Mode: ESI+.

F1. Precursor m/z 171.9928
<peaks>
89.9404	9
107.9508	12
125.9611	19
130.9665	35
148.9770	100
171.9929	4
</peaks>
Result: Reads as inorganic or metal-containing ion. Confidence 0.80. Retention 15.9 min.

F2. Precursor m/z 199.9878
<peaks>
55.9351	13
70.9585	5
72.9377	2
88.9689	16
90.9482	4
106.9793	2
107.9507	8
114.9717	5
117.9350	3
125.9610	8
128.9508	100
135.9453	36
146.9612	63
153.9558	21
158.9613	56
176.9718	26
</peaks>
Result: Reads as inorganic or metal-containing ion. Confidence 0.80. Retention 15.9 min.

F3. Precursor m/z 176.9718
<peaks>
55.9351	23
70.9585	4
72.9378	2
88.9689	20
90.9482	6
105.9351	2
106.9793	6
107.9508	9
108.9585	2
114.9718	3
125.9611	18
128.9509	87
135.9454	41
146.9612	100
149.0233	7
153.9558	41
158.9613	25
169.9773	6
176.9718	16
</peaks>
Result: Reads as inorganic or metal-containing ion. Confidence 0.80. Retention 15.9 min.

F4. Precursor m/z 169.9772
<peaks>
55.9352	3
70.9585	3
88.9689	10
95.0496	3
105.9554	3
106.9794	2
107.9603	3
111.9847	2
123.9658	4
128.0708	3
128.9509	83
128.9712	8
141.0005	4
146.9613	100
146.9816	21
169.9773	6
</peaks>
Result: Reads as inorganic or metal-containing ion. Confidence 0.80. Retention 15.9 min.

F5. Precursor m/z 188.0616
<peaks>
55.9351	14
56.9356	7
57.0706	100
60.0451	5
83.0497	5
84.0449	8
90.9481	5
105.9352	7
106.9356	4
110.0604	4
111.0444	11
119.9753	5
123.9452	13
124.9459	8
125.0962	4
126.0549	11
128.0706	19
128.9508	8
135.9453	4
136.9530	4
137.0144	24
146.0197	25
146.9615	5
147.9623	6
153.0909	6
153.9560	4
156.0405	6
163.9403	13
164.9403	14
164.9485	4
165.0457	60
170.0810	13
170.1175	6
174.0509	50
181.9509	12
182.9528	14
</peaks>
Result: Low-mass fragments fit 128.0706 C6H10NO2+, 126.0549 C6H8NO2+, 111.0444 C6H7O2+. No formula scored well. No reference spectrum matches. Retention 15.9 min.

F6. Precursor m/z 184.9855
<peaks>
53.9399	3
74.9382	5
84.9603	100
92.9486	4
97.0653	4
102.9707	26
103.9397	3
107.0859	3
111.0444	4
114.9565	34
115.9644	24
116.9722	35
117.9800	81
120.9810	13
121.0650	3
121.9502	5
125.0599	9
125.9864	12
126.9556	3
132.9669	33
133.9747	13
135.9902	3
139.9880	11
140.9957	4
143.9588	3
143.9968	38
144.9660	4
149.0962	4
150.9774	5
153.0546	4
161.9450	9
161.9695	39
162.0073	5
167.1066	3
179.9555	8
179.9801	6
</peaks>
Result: Reads as inorganic or metal-containing ion. Confidence 0.80. Retention 15.9 min.

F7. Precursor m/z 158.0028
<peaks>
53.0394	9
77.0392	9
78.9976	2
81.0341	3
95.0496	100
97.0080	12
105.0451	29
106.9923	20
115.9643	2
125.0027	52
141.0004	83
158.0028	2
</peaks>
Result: Low-mass fragments fit 77.0392 C6H5+. No formula scored well. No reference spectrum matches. Retention 15.9 min.

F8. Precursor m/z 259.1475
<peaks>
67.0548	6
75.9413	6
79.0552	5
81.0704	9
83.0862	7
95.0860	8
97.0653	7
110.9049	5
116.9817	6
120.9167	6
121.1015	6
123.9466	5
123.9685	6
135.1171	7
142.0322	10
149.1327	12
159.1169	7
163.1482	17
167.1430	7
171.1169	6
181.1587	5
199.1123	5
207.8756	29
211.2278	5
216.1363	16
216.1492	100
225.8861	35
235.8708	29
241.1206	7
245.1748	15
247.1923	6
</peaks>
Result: Low-mass fragments fit 171.1169 C13H15+, 167.1430 C11H19O+, 163.1482 C12H19+, 159.1169 C12H15+, 149.1327 C11H17+, 135.1171 C10H15+, 121.1015 C9H13+, 97.0653 C6H9O+, 95.0860 C7H11+, 83.0862 C6H11+, 81.0704 C6H9+, 67.0548 C5H7+. No formula scored well. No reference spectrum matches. Retention 15.9 min.

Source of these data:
Source given for the study: environmental samples
Sample: extract: PPL solid-phase extraction; method: laboratory 8; material: marine dissolved organic matter, PPL extract
Study: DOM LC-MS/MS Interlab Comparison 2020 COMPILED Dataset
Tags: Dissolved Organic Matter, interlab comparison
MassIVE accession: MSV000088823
